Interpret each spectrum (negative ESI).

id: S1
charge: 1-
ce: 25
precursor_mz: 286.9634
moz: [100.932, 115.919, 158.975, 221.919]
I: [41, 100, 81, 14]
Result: Likely inorganic or metal-containing ion. Confidence 0.80. RT = 0.9 min

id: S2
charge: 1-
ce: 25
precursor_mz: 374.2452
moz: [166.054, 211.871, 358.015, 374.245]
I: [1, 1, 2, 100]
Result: Best ion formula, uncertain: C21H32N3O3-. This ion alone may not settle the call. RT = 0.9 min

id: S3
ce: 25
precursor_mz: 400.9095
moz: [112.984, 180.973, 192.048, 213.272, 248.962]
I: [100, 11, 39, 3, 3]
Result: Probably not a sample metabolite as such: salt cluster ion, C6O6F9NaK-. Confidence 0.94. RT = 0.9 min

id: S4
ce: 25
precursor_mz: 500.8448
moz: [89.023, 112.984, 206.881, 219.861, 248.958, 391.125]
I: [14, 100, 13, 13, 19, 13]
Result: Likely inorganic or metal-containing ion. Confidence 0.65. RT = 0.9 min

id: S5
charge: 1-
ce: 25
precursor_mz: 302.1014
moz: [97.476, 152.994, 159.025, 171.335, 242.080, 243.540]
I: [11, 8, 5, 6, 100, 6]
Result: Best ion formula, uncertain: C9H21NO8P-. Confidence 0.52. RT = 0.9 min.
Fragment ions: 242.080: C7H17NO6P- loss of C2H4O2
Possible structures for C8H20NO6P [M+HCOO]- (probability): Glycero-3-phosphocholine, C[N+](C)(C)CCOP(=O)([O-])OCC(O)CO, p=0.27; not listed, p=0.73

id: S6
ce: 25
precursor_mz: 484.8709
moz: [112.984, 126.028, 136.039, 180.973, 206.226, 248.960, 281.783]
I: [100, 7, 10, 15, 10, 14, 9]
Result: Probably not a sample metabolite as such: salt cluster ion, C7H7O14Na4K2-. Confidence 0.78. RT = 0.9 min

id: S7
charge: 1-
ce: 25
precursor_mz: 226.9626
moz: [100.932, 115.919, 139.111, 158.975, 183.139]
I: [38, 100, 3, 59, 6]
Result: Likely inorganic or metal-containing ion. Confidence 0.80. RT = 0.9 min

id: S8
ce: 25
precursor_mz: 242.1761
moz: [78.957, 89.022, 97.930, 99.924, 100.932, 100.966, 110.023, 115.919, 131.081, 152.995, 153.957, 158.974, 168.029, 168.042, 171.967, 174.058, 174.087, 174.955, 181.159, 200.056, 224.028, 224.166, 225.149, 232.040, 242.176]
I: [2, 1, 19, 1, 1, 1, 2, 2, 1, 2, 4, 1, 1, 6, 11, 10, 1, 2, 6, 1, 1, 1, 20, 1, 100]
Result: C13H24NO3-; most likely C13H25NO3 as [M-H]-. No structure assigned. RT = 0.9 min

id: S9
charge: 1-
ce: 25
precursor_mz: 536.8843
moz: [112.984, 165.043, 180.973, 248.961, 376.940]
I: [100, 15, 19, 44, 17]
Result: Likely inorganic or metal-containing ion. Confidence 0.65. RT = 0.9 min

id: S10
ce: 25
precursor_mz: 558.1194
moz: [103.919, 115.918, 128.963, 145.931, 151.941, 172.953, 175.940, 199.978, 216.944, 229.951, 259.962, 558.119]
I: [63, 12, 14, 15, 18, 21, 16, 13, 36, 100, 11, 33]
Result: Likely inorganic or metal-containing ion. Confidence 0.80. RT = 1.0 min

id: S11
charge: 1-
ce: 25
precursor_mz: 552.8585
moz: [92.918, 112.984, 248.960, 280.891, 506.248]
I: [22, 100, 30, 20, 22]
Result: Likely inorganic or metal-containing ion. Confidence 0.65. RT = 0.9 min

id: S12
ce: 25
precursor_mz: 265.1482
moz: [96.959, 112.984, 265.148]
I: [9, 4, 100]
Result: Composition C12H25O4S-; not identified further. This scan alone may not settle the call. RT = 1.0 min

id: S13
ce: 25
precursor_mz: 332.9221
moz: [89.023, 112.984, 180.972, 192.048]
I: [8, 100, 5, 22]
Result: Likely inorganic or metal-containing ion. Confidence 0.80. RT = 0.8 min

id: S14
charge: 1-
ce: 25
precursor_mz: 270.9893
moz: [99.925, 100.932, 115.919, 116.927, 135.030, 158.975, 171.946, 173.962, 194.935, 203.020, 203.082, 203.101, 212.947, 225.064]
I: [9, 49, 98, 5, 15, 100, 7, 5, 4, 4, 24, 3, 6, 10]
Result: Probably not a sample metabolite as such: iron adduct ion, FeC7H12O6Na-. Confidence 0.52. RT = 0.9 min

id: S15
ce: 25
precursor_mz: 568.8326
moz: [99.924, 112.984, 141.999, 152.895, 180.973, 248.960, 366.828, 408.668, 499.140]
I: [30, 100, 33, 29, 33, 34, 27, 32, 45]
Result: Likely inorganic or metal-containing ion. Confidence 0.65. RT = 0.9 min

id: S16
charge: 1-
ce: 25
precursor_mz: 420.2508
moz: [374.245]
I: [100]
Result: Best ion formula, uncertain: C22H34N3O5-. Confidence 0.86. RT = 1.0 min.
Fragment ions: 374.245: C21H32N3O3- loss of CH2O2

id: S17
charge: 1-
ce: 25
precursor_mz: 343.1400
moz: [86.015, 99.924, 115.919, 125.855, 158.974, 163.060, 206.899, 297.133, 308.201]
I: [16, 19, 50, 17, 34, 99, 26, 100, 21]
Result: Best ion formula, uncertain: C16H23O8-. RT = 0.9 min

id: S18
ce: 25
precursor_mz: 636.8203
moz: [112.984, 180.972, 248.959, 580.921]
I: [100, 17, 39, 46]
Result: Likely inorganic or metal-containing ion. Confidence 0.65. RT = 0.9 min

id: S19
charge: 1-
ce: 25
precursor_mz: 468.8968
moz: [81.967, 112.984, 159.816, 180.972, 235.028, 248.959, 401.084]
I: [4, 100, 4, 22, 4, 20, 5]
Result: Probably not a sample metabolite as such: salt cluster ion, C7H3O10F6Na3K-. Confidence 0.67. RT = 0.9 min

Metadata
Acquired on: Thermo Q Exactive Orbitrap
Preparation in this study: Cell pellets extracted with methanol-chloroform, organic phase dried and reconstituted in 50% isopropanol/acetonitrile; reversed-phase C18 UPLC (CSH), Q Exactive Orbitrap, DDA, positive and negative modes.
Method: negative ion mode
Run type: pooled QC
Run details: chromatography: Reversed phase; ACQUITY UPLC CSH C18 (150 x 2.1mm,1.7um); material: Renal cancer cells (RCC4)
Dataset: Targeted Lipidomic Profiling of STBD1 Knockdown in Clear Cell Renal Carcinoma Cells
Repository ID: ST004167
